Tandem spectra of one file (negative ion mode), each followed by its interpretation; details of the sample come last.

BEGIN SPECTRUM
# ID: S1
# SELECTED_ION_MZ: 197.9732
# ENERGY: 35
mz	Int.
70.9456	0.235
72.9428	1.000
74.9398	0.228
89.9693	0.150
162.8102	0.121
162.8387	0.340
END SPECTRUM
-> Likely inorganic or metal-containing ion. Estimated probability 0.80. RT 2.1 min.

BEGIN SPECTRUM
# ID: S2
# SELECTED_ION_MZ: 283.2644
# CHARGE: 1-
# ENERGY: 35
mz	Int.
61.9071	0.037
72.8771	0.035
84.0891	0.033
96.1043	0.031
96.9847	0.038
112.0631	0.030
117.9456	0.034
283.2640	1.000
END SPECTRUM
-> Best ion formula, uncertain: C18H35O2-. RT 2.1 min.

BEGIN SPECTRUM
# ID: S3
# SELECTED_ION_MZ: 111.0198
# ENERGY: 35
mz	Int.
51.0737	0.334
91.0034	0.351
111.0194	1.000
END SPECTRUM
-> Ion formula C4H3N2O2-; adduct and structure open. A better scan would help confirm this. The spectrum may be mixed. RT 2.0 min.

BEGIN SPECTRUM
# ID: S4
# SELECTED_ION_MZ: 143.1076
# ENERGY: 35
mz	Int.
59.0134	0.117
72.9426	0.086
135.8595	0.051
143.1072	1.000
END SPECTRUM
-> Best ion formula, uncertain: C8H15O2-. RT 2.1 min.

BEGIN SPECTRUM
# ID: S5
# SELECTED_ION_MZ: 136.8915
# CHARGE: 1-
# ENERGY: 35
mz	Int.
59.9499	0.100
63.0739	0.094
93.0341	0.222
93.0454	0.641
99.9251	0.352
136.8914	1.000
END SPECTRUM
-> Likely inorganic or metal-containing ion. A better scan would help confirm this. Estimated probability 0.78. RT 2.1 min.

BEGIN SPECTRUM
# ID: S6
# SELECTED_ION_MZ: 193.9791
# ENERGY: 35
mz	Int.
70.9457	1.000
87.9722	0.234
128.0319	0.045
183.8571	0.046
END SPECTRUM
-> Likely inorganic or metal-containing ion. Estimated probability 0.65. RT 2.1 min.

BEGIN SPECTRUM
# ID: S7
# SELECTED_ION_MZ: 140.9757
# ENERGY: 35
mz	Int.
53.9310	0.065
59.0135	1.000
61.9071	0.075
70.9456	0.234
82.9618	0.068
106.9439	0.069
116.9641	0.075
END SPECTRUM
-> Likely inorganic or metal-containing ion. Estimated probability 0.65. RT 2.0 min.

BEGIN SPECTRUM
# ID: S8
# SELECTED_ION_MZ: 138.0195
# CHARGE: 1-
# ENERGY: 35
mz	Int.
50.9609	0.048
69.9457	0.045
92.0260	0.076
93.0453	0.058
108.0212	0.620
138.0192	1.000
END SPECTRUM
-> Tentatively 4-Nitrophenol, O=[N+]([O-])c1ccc(O)cc1 (C6H5NO3, [M-H]-). RT 2.1 min.

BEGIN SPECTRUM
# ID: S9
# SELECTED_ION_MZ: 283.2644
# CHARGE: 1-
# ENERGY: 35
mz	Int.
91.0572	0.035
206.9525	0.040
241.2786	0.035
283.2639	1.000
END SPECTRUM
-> Best ion formula, uncertain: C18H35O2-. RT 2.0 min.

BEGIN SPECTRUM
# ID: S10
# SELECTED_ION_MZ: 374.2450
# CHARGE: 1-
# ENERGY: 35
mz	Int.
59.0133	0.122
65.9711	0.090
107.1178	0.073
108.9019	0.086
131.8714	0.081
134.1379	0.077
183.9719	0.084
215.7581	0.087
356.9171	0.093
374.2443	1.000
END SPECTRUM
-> Best ion formula, uncertain: C21H32N3O3-. Another ion of the same compound would help confirm this. RT 2.1 min.

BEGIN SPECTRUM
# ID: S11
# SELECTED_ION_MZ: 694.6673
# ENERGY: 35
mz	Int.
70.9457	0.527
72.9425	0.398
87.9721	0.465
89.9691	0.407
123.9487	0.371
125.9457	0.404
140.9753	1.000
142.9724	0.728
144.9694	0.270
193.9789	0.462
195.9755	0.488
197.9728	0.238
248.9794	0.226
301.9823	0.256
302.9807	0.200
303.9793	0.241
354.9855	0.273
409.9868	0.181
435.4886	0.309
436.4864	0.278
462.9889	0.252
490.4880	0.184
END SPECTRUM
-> Likely inorganic or metal-containing ion. Estimated probability 0.80. The spectrum may be mixed. RT 2.1 min.

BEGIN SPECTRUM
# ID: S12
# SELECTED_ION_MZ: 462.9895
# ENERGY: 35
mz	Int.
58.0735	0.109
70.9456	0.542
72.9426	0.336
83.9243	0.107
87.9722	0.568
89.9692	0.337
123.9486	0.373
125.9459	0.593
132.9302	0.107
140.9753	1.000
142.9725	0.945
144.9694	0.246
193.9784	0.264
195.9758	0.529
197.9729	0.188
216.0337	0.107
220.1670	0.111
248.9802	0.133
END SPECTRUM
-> Likely inorganic or metal-containing ion. Estimated probability 0.80. RT 2.1 min.

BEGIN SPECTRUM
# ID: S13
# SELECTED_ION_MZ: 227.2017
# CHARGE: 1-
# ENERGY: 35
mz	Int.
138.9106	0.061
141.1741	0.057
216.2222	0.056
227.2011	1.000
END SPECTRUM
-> Best ion formula, uncertain: C14H27O2-. RT 2.1 min.

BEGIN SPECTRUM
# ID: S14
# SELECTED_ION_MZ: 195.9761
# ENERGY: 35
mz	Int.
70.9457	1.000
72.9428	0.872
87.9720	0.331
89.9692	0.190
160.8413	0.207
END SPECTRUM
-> Likely inorganic or metal-containing ion. Estimated probability 0.80. RT 2.1 min.

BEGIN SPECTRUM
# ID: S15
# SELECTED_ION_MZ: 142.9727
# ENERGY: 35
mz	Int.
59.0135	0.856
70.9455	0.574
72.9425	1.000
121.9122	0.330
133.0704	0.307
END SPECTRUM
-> Likely inorganic or metal-containing ion. Estimated probability 0.65. The spectrum may be mixed. RT 2.1 min.

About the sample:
Species: Vibrio cholerae
MS platform: Thermo Fusion Orbitrap
Study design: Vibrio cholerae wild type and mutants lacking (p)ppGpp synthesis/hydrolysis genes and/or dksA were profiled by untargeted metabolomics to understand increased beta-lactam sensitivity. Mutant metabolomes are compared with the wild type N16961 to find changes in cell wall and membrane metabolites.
Method: hilic neg
Material: bacterial cells
Strain: N16961 background
Sample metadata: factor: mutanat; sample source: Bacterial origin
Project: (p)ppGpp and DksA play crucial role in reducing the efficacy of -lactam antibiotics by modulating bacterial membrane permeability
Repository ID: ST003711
